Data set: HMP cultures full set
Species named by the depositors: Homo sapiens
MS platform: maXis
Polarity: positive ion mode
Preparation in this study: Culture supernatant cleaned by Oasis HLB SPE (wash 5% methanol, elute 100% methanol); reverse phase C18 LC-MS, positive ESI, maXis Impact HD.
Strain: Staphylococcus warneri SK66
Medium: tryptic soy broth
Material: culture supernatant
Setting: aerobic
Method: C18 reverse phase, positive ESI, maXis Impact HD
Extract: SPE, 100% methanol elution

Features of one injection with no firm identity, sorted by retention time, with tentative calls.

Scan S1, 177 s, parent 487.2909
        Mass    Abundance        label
     86.0964          129    C5H12N+
    105.0703           53      C8H9+
    116.0708          138  C5H10NO2+
    120.0803           90
    130.0635           42
    132.0807          312    C9H10N+
    145.0879           42
    188.1447          418
    215.1392         1000 C10H19N2O3+
    216.1396          126
    229.1379          105
    245.1649          189 C15H21N2O+
    257.1278           66 C15H17N2O2+
    273.1592          426 C16H21N2O2+
    370.2120           43 C21H28N3O3+
    374.2056          339 C20H28N3O4+
    375.2102          116
    487.2918          346 C26H39N4O5+ (precursor)
ID: Ion C26H39N4O5+, likely [M+H]+ of C26H38N4O5; structure open.

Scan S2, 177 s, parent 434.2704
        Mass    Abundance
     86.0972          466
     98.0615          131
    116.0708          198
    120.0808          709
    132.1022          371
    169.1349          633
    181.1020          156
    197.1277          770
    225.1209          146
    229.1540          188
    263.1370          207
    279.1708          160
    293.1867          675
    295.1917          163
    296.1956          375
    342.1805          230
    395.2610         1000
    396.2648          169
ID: Low-mass fragments fit 132.1022 C6H14NO2+, 116.0708 C5H10NO2+, 86.0972 C5H12N+.

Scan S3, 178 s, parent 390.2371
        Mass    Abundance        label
     86.0975           97
    105.0692           86      C8H9+
    117.0646           39
    120.0789          337
    121.0818           38
    130.0674           76
    132.0796          387    C9H10N+
    133.0830           51
    159.1015           40
    188.1424          938   C13H18N+
    189.1482           86
    231.1461           70
    245.1642          199 C15H21N2O+
    273.1599          355 C16H21N2O2+
    274.1596           49   C20H20N+
    277.1537         1000 C15H21N2O3+
    278.1552          142
    390.2379          510 C21H32N3O4+ (precursor)
ID: Tentative composition C21H32N3O4+.

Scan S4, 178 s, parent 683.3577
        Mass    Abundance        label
     86.0957          213    C5H12N+
    120.0789           53
    169.1328           46  C9H17N2O+
    183.1510           50
    197.1294           48 C10H17N2O2+
    212.1057           50  C14H14NO+
    215.1375           71 C10H19N2O3+
    217.1329           92 C13H17N2O+
    229.1540          186 C11H21N2O3+
    230.1135         1000 C9H16N3O4+
    231.1126           81 C13H15N2O2+
    244.1281           48 C10H18N3O4+
    326.2097           68 C21H28NO2+
    355.1816           73
    360.1880           80
    454.2479           52 C17H36N5O9+
    473.2789           69
    680.3220           47
ID: Ion C31H51N6O11+, likely [M+H]+ of C31H50N6O11; structure open. A better scan would help confirm this.

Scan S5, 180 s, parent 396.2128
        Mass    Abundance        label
     86.0949           48    C5H12N+
    138.0553           58   C7H8NO2+
    140.0710           46  C7H10NO2+
    154.1231          219   C9H16NO+
    182.1172           46 C10H16NO2+
    194.1175          311 C11H16NO2+
    195.1195           38
    195.1501           43 C11H19N2O+
    213.0879           50 C9H13N2O4+
    223.1438         1000 C12H19N2O2+
    224.1468          114
    236.1368           43
    251.1398          309 C13H19N2O3+
    269.1471          116 C13H21N2O4+
    279.1333          556 C14H19N2O4+
    280.1368           92
    350.2075          148 C18H28N3O4+ loss of CH2O2
    396.2140          183 C19H30N3O6+ (precursor)
ID: Ion C19H30N3O6+, likely [M+H]+ of C19H29N3O6; structure open.

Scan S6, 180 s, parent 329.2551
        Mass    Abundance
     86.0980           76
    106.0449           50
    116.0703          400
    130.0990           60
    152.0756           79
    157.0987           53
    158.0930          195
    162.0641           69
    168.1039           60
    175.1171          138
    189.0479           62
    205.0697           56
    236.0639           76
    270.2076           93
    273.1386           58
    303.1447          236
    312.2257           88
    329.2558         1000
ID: Ion C16H33N4O3+, likely [M+H]+ of C16H32N4O3; structure open.

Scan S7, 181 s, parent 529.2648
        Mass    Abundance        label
     86.0958           20
    127.0851           34
    130.0650          477     C9H8N+
    131.0670           91
    158.0606           58   C10H8NO+
    199.1239           24
    209.1061           32
    227.1178          887 C14H15N2O+
    228.1209          146
    229.1563          321
    230.1569           44
    255.1121         1000 C15H15N2O2+
    256.1155          187
    257.1186           25
    283.1073          591 C16H15N2O3+
    284.1095          127
    299.1038           22
    380.1620          124
ID: Tentative composition C27H37N4O7+. Another ion of the same compound would help confirm this.

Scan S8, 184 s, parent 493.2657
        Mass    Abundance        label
    124.0749           60   C7H10NO+
    138.0541           86   C7H8NO2+
    154.1212           67
    194.1178         1000 C11H16NO2+
    195.1205          126
    215.1394          172 C10H19N2O3+
    223.1446          617 C12H19N2O2+
    224.1480           88
    251.1408          202
    279.1335          965 C14H19N2O4+
    280.1398          138
    348.1935          273
    349.1932           66
    376.1857          306 C19H26N3O5+
    377.1884           77
    447.2602          165 C23H35N4O5+ loss of CH2O2
    448.2727           52
    493.2634          189 C24H37N4O7+ (precursor)
ID: Ion C24H37N4O7+, likely [M+H]+ of C24H36N4O7; structure open.

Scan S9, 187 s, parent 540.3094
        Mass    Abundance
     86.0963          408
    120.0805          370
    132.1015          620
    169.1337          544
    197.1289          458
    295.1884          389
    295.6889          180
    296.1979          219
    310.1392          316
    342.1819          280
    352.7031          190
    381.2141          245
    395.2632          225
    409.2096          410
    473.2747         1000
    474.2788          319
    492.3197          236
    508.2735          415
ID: Low-mass fragments fit 86.0963 C5H12N+.

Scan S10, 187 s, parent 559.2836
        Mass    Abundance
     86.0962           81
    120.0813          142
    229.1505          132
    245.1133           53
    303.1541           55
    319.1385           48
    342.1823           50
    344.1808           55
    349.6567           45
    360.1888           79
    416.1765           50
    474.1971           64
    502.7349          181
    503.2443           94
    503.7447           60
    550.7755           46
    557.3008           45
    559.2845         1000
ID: Low-mass fragments fit 86.0962 C5H12N+.

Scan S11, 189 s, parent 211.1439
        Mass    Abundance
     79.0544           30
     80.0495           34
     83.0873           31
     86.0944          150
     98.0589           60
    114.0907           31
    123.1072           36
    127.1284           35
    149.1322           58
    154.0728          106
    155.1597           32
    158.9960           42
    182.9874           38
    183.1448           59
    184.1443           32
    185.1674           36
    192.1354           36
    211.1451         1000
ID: Composition C11H19N2O2+; not identified further.

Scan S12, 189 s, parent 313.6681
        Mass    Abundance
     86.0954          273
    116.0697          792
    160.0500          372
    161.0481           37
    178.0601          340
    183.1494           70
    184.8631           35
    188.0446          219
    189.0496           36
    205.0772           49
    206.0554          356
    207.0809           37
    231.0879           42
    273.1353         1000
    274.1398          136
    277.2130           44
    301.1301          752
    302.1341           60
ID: Low-mass fragments fit 86.0954 C5H12N+.

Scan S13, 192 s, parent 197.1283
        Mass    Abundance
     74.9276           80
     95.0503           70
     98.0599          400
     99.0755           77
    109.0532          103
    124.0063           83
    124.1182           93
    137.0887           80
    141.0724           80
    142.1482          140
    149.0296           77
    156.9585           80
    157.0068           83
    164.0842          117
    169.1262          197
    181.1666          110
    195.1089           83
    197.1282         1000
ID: Tentative composition C10H17N2O2+.

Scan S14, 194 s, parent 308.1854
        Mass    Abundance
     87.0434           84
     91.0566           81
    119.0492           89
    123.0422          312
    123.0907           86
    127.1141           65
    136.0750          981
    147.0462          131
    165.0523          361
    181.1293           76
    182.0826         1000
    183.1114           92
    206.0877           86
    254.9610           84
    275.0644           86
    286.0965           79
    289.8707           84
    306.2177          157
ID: Composition C17H26NO4+; not identified further. A better scan would help confirm this.

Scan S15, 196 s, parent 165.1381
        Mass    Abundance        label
     82.0408           89
     82.0631          115
     84.9585          210
     96.0825          162
    111.1178          302 C8H15+ loss of C2H2N2
    112.1189           73
    121.1011          105 C9H13+ loss of CH4N2
    123.0613           92
    129.0626           96
    132.0638          162
    133.0607           80
    138.1270         1000 C9H16N+ loss of HCN
    139.1282          127
    141.0733          210
    143.0483           89
    152.0663          115
    156.0248          102
    165.1395          146 C10H17N2+ (precursor)
ID: Tentative composition C10H17N2+.

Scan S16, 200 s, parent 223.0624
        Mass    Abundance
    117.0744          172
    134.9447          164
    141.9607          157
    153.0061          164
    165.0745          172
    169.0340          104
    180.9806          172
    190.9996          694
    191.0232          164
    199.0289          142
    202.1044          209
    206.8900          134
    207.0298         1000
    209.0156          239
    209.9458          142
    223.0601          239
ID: Likely siloxane background ion. A better scan would help confirm this.

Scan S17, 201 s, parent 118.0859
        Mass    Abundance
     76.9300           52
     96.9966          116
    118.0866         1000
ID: Tentative composition C5H12NO2+. A better scan would help confirm this.

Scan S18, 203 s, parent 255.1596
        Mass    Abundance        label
     95.0868          117
    107.0836           69
    109.0979          136
    125.0928           95
    132.9223           98
    135.0777          114
    137.0965          155    C9H13O+
    149.1308           76
    151.1471          136    C11H19+
    152.1592          120
    157.0500          107 C7H9O4+ loss of C7H14
    158.1078           76
    167.1224           91
    167.1591           95
    195.1377         1000 C12H19O2+ loss of C2H4O2
    221.0833          104
    231.0350          107
    237.1508           76
ID: Tentative composition C14H23O4+.

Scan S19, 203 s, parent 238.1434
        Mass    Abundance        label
    108.0793           17
    109.0633           35     C7H9O+
    136.1116           83    C9H14N+
    137.0962           24
    148.0751           83 C9H10NO+ loss of C4H10O2
    149.0828           17
    150.1268           19
    162.0879           16
    163.0963           20
    178.1219          719 C11H16NO+ loss of C2H4O2
    179.1264           81
    238.1436         1000 C13H20NO3+ (precursor)
ID: Ion C13H20NO3+, likely [M+H]+ of C13H19NO3; structure open.

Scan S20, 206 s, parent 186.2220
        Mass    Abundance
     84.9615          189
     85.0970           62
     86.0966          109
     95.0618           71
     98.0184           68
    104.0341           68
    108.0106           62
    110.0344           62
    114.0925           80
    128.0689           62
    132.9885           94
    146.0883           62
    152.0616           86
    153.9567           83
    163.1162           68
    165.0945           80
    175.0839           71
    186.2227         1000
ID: Tentative composition C12H28N+.

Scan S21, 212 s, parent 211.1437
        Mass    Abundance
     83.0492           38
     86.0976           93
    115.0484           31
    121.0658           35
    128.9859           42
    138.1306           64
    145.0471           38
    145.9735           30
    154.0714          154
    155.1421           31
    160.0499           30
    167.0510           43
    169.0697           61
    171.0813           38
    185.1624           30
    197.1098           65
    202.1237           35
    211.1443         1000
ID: Ion C11H19N2O2+, likely [M+H]+ of C11H18N2O2; structure open.

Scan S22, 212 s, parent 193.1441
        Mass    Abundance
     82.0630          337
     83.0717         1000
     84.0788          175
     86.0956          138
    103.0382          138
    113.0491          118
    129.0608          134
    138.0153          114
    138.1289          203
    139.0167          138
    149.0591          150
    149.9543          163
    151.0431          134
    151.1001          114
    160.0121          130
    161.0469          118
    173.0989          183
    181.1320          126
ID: Tentative composition C10H17N4+. A better scan would help confirm this. Much of the strong signal is not assigned to this ion.

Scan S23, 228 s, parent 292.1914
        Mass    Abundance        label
     84.0810           38
     84.9673           35
     86.0958           42    C5H12N+
     95.0827           37
    103.0589           78
    109.0987           37
    119.0603           47
    120.0820          946
    121.0923           44
    122.1000           34
    127.1107          162    C8H15O+
    149.0601           82    C9H9O2+
    160.9885           45
    165.1358           37
    166.0852         1000  C9H12NO2+
    167.0872           79
    211.1332           37
    268.0002           47
ID: Ion C17H26NO3+, likely [M+H]+ of C17H25NO3; structure open. A better scan would help confirm this.
Chance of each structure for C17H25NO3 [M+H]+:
- Phe-C8:0, CCCCCCCC(=O)NC(Cc1ccccc1)C(=O)O 0.17
- not listed 0.83

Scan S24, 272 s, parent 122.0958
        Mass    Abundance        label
     79.0551           92 C6H7+ loss of C2H5N
     80.9888           41
     82.9201           51
     90.9475           56
    103.0535           31
    105.0693         1000 C8H9+ loss of NH3
    106.0681           59
    106.0857           43
    113.9616           56
    115.9412           71
    122.0979          232
ID: Composition C8H12N+; not identified further. A better scan would help confirm this.

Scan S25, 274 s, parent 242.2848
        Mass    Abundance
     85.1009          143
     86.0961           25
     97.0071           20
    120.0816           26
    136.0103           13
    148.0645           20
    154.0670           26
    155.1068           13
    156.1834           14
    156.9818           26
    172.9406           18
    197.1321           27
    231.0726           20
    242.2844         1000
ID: Composition C16H36N+; not identified further.
